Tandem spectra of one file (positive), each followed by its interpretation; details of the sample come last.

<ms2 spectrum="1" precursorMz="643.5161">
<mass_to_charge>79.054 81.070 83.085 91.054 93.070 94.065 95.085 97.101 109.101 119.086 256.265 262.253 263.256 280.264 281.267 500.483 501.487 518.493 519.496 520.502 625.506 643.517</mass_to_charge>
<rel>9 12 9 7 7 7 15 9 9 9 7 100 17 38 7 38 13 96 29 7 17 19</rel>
<label>"C6H7+" "C6H9+" "C6H11+" "C7H7+" "C7H9+" "C6H8N+" "C7H11+" "C7H13+" "C8H13+" "C9H11+" "C16H34NO+" "C18H32N+" "" "C18H34NO+" "" "C34H62NO+ loss of C2H10NO4P" "" "C34H64NO2+ loss of C2H8NO3P" "" "" "C36H70N2O4P+ loss of H2O" "precursor"</label>
</ms2>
C36H72N2O5P+; most likely C36H71N2O5P as [M+H]+. No structure assigned. Observed at 18.4 min.
Structure candidates for C36H71N2O5P [M+H]+, most likely first: CCCCCCCCCC=CCCC=CC(O)C(COP(=O)(O)CCN)NC(=O)CCCCCCCCCCCCCCC, p=57%; not listed, p=43%

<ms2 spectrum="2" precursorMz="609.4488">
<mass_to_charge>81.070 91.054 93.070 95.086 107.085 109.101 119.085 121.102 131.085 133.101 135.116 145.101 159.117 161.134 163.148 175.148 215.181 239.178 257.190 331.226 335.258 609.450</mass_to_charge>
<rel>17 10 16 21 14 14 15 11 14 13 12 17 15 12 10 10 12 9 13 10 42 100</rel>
<label>"C6H9+" "C7H7+" "C7H9+" "C7H11+" "C8H11+" "C8H13+" "C9H11+" "C9H13+" "C10H11+" "C10H13+" "C10H15+" "C11H13+" "C12H15+" "" "C12H19+" "C13H19+" "C16H23+" "" "C18H25O+" "C21H31O3+" "C21H35O3+" "precursor"</label>
</ms2>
Ion formula probably C39H61O5+. Observed at 19.0 min.

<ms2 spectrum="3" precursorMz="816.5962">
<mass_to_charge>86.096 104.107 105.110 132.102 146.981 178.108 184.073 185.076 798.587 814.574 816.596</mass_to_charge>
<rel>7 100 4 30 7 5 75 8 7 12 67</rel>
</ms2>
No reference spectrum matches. No confident formula. Low-mass fragments fit 104.107 C5H14NO+, 86.096 C5H12N+. Observed at 19.6 min.

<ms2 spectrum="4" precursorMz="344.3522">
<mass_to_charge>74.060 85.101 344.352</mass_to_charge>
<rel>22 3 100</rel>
<label>"C3H8NO+" "C6H13+" "precursor"</label>
</ms2>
C21H46NO2+; most likely C21H45NO2 as [M+H]+. No structure assigned. Observed at 18.8 min.
Structure candidates for C21H45NO2 [M+H]+, most likely first: 1-amino-3-octadecoxypropan-2-ol, CCCCCCCCCCCCCCCCCCOCC(O)CN, p=11%; 2-amino-3-octadecoxypropan-1-ol, CCCCCCCCCCCCCCCCCCOCC(N)CO, p=4%; not listed, p=85%

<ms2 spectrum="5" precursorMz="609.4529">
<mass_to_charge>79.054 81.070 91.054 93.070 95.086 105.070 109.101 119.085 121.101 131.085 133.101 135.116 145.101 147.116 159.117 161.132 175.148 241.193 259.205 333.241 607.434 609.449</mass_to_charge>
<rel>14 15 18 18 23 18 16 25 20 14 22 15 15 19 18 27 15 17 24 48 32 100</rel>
<label>"C6H7+" "C6H9+" "C7H7+" "C7H9+" "C7H11+" "C8H9+" "C8H13+" "C9H11+" "C9H13+" "C10H11+" "C10H13+" "C10H15+" "C11H13+" "C11H15+" "C12H15+" "C12H17+" "C13H19+" "" "C18H27O+" "C21H33O3+" "" "precursor"</label>
</ms2>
Ion formula probably C39H61O5+. Observed at 18.6 min.

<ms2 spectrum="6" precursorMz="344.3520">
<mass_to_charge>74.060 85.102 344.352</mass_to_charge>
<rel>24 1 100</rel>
<label>"C3H8NO+" "C6H13+" "precursor"</label>
</ms2>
C21H46NO2+; most likely C21H45NO2 as [M+H]+. No structure assigned. Observed at 18.0 min.
Structure candidates for C21H45NO2 [M+H]+, most likely first: 1-amino-3-octadecoxypropan-2-ol, CCCCCCCCCCCCCCCCCCOCC(O)CN, p=11%; 2-amino-3-octadecoxypropan-1-ol, CCCCCCCCCCCCCCCCCCOCC(N)CO, p=4%; not listed, p=85%

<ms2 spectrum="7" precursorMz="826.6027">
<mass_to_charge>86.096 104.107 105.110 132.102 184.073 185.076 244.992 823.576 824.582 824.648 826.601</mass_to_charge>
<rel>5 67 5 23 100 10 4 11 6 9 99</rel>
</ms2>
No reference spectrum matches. No confident formula. Low-mass fragments fit 104.107 C5H14NO+, 86.096 C5H12N+. Observed at 19.6 min.

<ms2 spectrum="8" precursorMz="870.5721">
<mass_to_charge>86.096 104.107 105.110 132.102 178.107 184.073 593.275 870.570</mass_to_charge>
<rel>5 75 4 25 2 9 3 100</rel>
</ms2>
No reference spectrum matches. No confident formula. Low-mass fragments fit 104.107 C5H14NO+, 86.096 C5H12N+. Observed at 17.8 min.

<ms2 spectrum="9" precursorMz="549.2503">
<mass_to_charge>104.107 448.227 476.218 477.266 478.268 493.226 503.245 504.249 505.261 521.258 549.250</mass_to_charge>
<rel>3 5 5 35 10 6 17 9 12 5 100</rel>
<label>"C5H14NO+" "C31H30NO2+ loss of C2H3N3O2" "" "C31H33N4O+ loss of C2O3" "" "C30H29N4O3+ loss of C3H4O" "C32H31N4O2+ loss of CH2O2" "" "C32H33N4O2+ loss of CO2" "" "precursor"</label>
</ms2>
[M+H]+ of C33H32N4O4; a weak lead is C=Cc1c(C)c2cc3nc4c5c6nc(cc7[nH]c(cc1[nH]2)c(C)c7CC)C(C)=C6C(=O)OC5(O)C(=O)CCC4C3C or something close to it. Likely class: Tetrapyrroles and derivatives. Observed at 17.1 min.
Structure candidates for C33H32N4O4 [M+H]+, most likely first: C=Cc1c(C)c2cc3nc4c5c6nc(cc7[nH]c(cc1[nH]2)c(C)c7CC)C(C)=C6C(=O)OC5(O)C(=O)CCC4C3C, p=35%; C=CC1=C(C)c2cc3[nH]c(c4c5[nH]c(cc6nc(cc1n2)C(C)=C6CC)c(C)c5C(=O)OC4=O)C(CCC=O)C3C (in silico), p=4%; not listed, p=61%

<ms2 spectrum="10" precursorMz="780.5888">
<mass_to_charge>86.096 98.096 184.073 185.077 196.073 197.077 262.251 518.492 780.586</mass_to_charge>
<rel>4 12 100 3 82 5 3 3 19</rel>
<label>"C5H12N+" "C6H12N+" "" "" "C6H15NO4P+" "" "" "" "precursor"</label>
</ms2>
Ion formula probably C45H83NO7P+. Likely class: Glycerophospholipids. Observed at 17.7 min.

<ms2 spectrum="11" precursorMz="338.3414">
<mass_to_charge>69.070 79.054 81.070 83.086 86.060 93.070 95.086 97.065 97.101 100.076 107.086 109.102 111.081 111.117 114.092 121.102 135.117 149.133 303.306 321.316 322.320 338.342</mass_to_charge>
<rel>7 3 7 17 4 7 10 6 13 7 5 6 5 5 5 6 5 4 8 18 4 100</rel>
<label>"C5H9+" "C6H7+" "C6H9+" "C6H11+" "C4H8NO+" "C7H9+" "C7H11+" "C6H9O+" "C7H13+" "C5H10NO+" "C8H11+" "C8H13+" "C7H11O+" "C8H15+" "C6H12NO+" "C9H13+" "C10H15+" "C11H17+ loss of C11H27NO" "C22H39+ loss of H2O + NH3" "C22H41O+ loss of NH3" "" "precursor"</label>
</ms2>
C22H44NO+; most likely C22H43NO as [M+H]+. No structure assigned. Likely class: Fatty Acyls. Observed at 18.9 min.

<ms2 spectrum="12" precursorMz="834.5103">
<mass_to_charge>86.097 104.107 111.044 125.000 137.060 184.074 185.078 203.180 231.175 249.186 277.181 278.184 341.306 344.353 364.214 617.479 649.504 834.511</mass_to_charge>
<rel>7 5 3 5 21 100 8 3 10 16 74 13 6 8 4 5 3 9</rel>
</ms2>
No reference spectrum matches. No confident formula. Low-mass fragments fit 104.107 C5H14NO+, 86.097 C5H12N+. Observed at 18.3 min.

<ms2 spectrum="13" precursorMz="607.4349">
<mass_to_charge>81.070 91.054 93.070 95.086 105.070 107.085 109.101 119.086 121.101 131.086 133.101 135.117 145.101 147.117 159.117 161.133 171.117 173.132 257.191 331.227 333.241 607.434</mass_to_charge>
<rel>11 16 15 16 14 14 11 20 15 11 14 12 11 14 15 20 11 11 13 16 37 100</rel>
<label>"C6H9+" "C7H7+" "C7H9+" "C7H11+" "C8H9+" "C8H11+" "C8H13+" "C9H11+" "C9H13+" "C10H11+" "C10H13+" "C10H15+" "C11H13+" "C11H15+" "C12H15+" "C12H17+" "C13H15+" "C13H17+" "C18H25O+" "C21H31O3+" "C21H33O3+" "precursor"</label>
</ms2>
Ion formula probably C39H59O5+. Observed at 18.2 min.

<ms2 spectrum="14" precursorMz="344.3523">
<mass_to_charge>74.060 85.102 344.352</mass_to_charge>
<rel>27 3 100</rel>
<label>"C3H8NO+" "C6H13+" "precursor"</label>
</ms2>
C21H46NO2+; most likely C21H45NO2 as [M+H]+. No structure assigned. Observed at 17.5 min.
Structure candidates for C21H45NO2 [M+H]+, most likely first: 1-amino-3-octadecoxypropan-2-ol, CCCCCCCCCCCCCCCCCCOCC(O)CN, p=11%; 2-amino-3-octadecoxypropan-1-ol, CCCCCCCCCCCCCCCCCCOCC(N)CO, p=4%; not listed, p=85%

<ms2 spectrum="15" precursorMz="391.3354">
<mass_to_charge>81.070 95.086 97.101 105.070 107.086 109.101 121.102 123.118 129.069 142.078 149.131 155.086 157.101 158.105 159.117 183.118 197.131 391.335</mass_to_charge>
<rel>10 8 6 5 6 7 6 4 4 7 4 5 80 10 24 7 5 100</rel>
<label>"C6H9+" "C7H11+" "C7H13+" "C8H9+" "C8H11+" "C8H13+" "C9H13+" "" "C10H9+" "" "" "C12H11+" "C12H13+" "" "C12H15+" "C14H15+" "" "precursor"</label>
</ms2>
Ion formula probably C29H43+. This ion alone may not settle the call. Observed at 17.8 min.

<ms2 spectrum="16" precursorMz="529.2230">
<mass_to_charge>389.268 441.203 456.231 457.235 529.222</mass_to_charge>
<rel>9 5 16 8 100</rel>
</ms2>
Ion formula probably C33H29N4O3+. A better scan would help confirm this. Observed at 18.5 min.

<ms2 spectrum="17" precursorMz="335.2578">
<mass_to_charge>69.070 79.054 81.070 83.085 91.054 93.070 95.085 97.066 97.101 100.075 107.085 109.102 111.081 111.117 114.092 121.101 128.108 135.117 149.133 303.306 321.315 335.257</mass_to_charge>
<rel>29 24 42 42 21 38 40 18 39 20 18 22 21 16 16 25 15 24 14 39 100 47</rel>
<label>"C5H9+" "C6H7+" "C6H9+" "C6H11+" "C7H7+" "C7H9+" "C7H11+" "C6H9O+" "C7H13+" "" "C8H11+" "C8H13+" "C7H11O+" "C8H15+" "" "C9H13+" "" "C10H15+" "C11H17+ loss of C10H18O3" "" "" "precursor"</label>
</ms2>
Ion formula probably C21H35O3+. This spectrum alone may not be enough to confirm it. Observed at 19.0 min.

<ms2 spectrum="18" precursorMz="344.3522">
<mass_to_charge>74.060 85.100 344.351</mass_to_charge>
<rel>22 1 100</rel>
<label>"C3H8NO+" "" "precursor"</label>
</ms2>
C21H46NO2+; most likely C21H45NO2 as [M+H]+. No structure assigned. Observed at 18.3 min.
Structure candidates for C21H45NO2 [M+H]+, most likely first: 1-amino-3-octadecoxypropan-2-ol, CCCCCCCCCCCCCCCCCCOCC(O)CN, p=11%; 2-amino-3-octadecoxypropan-1-ol, CCCCCCCCCCCCCCCCCCOCC(N)CO, p=4%; not listed, p=85%

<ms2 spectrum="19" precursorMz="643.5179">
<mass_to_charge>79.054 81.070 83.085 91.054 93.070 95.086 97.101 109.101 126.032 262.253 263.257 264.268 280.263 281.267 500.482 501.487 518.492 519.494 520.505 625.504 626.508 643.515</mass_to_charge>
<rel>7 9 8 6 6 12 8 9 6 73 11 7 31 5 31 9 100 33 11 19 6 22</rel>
<label>"C6H7+" "C6H9+" "C6H11+" "C7H7+" "C7H9+" "C7H11+" "C7H13+" "C8H13+" "C2H9NO3P+" "C18H32N+" "" "C18H34N+" "C18H34NO+" "" "C34H62NO+ loss of C2H10NO4P" "" "C34H64NO2+ loss of C2H8NO3P" "" "" "C36H70N2O4P+ loss of H2O" "" "precursor"</label>
</ms2>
Ion formula probably C36H72N2O5P+. Observed at 17.1 min.
Structure candidates for C36H71N2O5P [M+H]+, most likely first: CCCCCCCCCC=CCCC=CC(O)C(COP(=O)(O)CCN)NC(=O)CCCCCCCCCCCCCCC, p=57%; not listed, p=43%

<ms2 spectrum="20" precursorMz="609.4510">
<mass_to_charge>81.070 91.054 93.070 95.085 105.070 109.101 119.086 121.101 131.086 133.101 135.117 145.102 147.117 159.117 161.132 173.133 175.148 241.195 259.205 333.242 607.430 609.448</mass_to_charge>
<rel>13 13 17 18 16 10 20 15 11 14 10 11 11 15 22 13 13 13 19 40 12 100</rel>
<label>"C6H9+" "C7H7+" "C7H9+" "C7H11+" "C8H9+" "C8H13+" "C9H11+" "C9H13+" "C10H11+" "C10H13+" "C10H15+" "C11H13+" "C11H15+" "C12H15+" "C12H17+" "C13H17+" "C13H19+" "C18H25+" "C18H27O+" "C21H33O3+" "" "precursor"</label>
</ms2>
Ion formula probably C39H61O5+. Observed at 17.2 min.

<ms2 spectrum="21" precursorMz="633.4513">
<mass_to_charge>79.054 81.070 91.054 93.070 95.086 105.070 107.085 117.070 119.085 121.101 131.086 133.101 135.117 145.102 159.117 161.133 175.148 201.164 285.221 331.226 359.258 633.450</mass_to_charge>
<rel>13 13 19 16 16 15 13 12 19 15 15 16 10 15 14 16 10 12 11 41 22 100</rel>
<label>"C6H7+" "C6H9+" "C7H7+" "C7H9+" "C7H11+" "C8H9+" "C8H11+" "C9H9+" "C9H11+" "C9H13+" "C10H11+" "C10H13+" "C10H15+" "C11H13+" "C12H15+" "C12H17+" "C13H19+" "C15H21+" "C20H29O+" "C21H31O3+" "C23H35O3+" "precursor"</label>
</ms2>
Ion formula probably C41H61O5+. Observed at 17.4 min.

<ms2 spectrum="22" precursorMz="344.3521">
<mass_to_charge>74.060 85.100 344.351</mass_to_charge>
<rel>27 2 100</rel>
<label>"C3H8NO+" "" "precursor"</label>
</ms2>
C21H46NO2+; most likely C21H45NO2 as [M+H]+. No structure assigned. Observed at 17.2 min.
Structure candidates for C21H45NO2 [M+H]+, most likely first: 1-amino-3-octadecoxypropan-2-ol, CCCCCCCCCCCCCCCCCCOCC(O)CN, p=11%; 2-amino-3-octadecoxypropan-1-ol, CCCCCCCCCCCCCCCCCCOCC(N)CO, p=4%; not listed, p=85%

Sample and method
Sample origin: Orbicella faveolata
Acquired on: impact II
Preparation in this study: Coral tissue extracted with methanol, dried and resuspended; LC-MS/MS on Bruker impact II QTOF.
Time: Winter
Treatment: amoxicillin and epoxy
Health: healthy (SCTLD absent)
Material: coral tissue extract
Setting: ECA
Data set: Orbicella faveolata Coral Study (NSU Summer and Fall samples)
